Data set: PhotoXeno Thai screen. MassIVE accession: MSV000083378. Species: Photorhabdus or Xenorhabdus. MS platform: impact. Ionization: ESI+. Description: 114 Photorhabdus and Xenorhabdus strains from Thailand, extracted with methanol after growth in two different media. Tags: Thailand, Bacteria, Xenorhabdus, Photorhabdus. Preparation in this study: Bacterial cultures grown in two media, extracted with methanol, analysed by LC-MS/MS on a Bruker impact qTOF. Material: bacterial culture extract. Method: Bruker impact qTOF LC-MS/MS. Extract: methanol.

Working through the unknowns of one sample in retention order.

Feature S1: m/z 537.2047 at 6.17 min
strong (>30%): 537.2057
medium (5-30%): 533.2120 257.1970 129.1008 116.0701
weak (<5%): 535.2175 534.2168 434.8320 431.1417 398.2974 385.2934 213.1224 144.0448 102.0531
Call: By mass alone: 116.0701 C5H10NO2+, 102.0531 C4H8NO2+. Formula: undetermined. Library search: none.

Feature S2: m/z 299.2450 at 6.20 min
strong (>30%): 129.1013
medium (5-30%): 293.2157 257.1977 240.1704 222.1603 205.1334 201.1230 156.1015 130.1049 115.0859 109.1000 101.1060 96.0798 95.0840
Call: Losses from the precursor: C3H6 to 257.1977. By mass alone: 115.0859 C5H11N2O+, 101.1060 C5H13N2+. Formula: undetermined. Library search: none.

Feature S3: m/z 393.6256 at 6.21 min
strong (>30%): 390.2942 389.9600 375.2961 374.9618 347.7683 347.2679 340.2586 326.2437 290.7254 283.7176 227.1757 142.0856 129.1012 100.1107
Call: By mass alone: 100.1107 C6H14N+. Formula: undetermined. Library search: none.

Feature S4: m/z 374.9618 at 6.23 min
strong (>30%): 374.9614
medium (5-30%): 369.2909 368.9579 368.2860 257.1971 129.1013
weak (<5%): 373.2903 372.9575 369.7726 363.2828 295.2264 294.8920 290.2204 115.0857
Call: By mass alone: 115.0857 C5H11N2O+. Formula: undetermined. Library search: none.

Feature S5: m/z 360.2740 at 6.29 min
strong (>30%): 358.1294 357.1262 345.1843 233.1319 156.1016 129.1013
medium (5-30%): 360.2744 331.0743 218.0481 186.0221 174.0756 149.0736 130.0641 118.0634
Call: Formula: undetermined. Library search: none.

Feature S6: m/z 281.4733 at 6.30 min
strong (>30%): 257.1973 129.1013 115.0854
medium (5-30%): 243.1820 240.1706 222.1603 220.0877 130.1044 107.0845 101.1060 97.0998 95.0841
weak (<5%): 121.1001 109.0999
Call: Formula: undetermined. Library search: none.

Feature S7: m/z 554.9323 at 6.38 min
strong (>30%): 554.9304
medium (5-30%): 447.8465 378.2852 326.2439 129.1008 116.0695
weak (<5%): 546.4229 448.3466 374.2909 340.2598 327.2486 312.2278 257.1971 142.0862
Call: By mass alone: 116.0695 C5H10NO2+. Formula: undetermined. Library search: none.

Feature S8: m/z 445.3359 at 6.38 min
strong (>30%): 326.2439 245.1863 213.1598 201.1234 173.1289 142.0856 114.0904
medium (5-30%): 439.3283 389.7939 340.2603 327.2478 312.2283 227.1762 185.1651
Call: Tentative formulas, best first: C27H45N2O3+ 0.09; C22H45N4O5+ 0.08. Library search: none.

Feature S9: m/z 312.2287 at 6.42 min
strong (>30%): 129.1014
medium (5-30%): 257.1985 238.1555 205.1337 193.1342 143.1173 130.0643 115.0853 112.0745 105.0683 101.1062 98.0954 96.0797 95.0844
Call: By mass alone: 115.0853 C5H11N2O+, 101.1062 C5H13N2+, 98.0954 C6H12N+. Formula: undetermined. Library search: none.

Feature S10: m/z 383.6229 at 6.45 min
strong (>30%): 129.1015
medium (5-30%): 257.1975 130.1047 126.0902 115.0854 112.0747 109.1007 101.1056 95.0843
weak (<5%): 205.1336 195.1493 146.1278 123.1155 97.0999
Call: By mass alone: 115.0854 C5H11N2O+, 101.1056 C5H13N2+. Formula: undetermined. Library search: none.

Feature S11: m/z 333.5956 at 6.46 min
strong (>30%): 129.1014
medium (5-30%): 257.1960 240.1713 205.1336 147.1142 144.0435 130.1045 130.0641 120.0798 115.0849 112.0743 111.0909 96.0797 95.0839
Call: By mass alone: 115.0849 C5H11N2O+. Formula: undetermined. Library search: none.

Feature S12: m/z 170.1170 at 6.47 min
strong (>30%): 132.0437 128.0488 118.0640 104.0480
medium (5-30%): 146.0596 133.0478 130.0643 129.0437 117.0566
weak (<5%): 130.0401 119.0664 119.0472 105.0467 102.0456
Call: Best ion formula, uncertain: C9H16NO2+. Much of the strong signal is not assigned to this ion.

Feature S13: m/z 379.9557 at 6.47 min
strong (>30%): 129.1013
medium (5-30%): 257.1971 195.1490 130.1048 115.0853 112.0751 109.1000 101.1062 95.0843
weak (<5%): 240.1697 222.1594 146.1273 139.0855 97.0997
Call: By mass alone: 115.0853 C5H11N2O+, 101.1062 C5H13N2+. Formula: undetermined. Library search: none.

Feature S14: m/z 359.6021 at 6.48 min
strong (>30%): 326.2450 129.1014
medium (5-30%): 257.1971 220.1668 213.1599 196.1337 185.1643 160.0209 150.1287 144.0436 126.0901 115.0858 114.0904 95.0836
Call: By mass alone: 150.1287 C10H16N+, 115.0858 C5H11N2O+. Formula: undetermined. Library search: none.

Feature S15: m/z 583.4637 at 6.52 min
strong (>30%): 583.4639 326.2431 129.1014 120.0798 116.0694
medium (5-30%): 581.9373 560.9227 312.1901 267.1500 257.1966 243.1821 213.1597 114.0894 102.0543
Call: By mass alone: 116.0694 C5H10NO2+, 102.0543 C4H8NO2+. Formula: undetermined. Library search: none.

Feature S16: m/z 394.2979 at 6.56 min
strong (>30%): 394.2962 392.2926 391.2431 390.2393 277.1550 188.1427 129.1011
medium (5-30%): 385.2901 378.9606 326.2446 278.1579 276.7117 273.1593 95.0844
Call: Formula: undetermined. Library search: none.

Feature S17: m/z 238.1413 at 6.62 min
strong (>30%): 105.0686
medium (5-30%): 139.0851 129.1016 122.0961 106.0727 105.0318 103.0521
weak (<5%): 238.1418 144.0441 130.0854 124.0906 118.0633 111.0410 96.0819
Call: Tentative formulas, best first: C13H20NO3+ 0.43. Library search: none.

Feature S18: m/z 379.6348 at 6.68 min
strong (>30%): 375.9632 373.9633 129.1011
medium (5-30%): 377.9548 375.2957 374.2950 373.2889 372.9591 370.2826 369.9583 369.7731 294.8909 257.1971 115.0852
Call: By mass alone: 115.0852 C5H11N2O+. Formula: undetermined. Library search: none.

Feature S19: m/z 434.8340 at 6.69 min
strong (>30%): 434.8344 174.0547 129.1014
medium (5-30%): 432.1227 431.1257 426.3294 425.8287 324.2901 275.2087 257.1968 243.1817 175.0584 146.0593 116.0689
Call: By mass alone: 116.0689 C5H10NO2+. Formula: undetermined. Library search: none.

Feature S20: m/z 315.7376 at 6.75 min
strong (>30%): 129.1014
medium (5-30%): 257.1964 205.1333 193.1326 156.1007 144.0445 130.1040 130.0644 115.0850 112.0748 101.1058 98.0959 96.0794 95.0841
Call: By mass alone: 115.0850 C5H11N2O+, 101.1058 C5H13N2+, 98.0959 C6H12N+. Formula: undetermined. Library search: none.

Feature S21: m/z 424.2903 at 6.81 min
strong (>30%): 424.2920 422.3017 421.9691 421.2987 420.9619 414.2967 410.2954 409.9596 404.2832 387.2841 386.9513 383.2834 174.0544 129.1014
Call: Losses from the precursor: HF to 404.2832. Formula: undetermined. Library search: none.

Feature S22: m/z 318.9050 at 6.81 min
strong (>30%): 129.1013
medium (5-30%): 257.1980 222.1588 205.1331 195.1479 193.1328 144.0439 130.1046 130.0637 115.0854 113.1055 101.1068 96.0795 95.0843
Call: By mass alone: 115.0854 C5H11N2O+, 113.1055 C6H13N2+, 101.1068 C5H13N2+. Formula: undetermined. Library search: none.

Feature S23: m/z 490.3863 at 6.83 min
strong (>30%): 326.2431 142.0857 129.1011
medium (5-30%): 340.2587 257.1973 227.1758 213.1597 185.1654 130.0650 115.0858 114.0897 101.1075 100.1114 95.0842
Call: By mass alone: 115.0858 C5H11N2O+, 101.1075 C5H13N2+, 100.1114 C6H14N+. Formula: undetermined. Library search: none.

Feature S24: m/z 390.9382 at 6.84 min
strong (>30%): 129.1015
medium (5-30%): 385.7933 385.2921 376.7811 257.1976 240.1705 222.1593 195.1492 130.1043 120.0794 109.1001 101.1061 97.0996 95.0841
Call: By mass alone: 101.1061 C5H13N2+, 97.0996 C7H13+. Formula: undetermined. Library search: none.

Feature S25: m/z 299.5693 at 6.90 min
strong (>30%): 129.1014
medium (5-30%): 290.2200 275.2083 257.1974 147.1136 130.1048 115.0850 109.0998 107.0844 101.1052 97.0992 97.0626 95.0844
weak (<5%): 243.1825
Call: By mass alone: 97.0992 C7H13+. Formula: undetermined. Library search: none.

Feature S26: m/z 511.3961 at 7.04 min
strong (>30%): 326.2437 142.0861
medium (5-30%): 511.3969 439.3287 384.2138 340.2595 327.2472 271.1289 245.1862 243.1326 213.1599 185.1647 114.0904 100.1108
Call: By mass alone: 100.1108 C6H14N+. Formula: undetermined. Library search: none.

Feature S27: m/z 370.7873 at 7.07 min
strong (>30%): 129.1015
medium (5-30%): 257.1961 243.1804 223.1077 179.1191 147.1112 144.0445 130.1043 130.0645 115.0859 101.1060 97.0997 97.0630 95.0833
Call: By mass alone: 115.0859 C5H11N2O+, 101.1060 C5H13N2+, 97.0997 C7H13+. Formula: undetermined. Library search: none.

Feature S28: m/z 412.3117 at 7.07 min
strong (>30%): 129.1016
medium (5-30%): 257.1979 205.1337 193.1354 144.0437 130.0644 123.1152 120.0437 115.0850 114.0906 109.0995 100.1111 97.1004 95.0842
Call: By mass alone: 115.0850 C5H11N2O+, 100.1111 C6H14N+, 97.1004 C7H13+. Formula: undetermined. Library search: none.

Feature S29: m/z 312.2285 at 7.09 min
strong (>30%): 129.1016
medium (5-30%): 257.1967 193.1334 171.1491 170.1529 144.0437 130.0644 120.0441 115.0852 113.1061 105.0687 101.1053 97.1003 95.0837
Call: By mass alone: 115.0852 C5H11N2O+, 113.1061 C6H13N2+, 101.1053 C5H13N2+, 97.1003 C7H13+. Formula: undetermined. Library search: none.
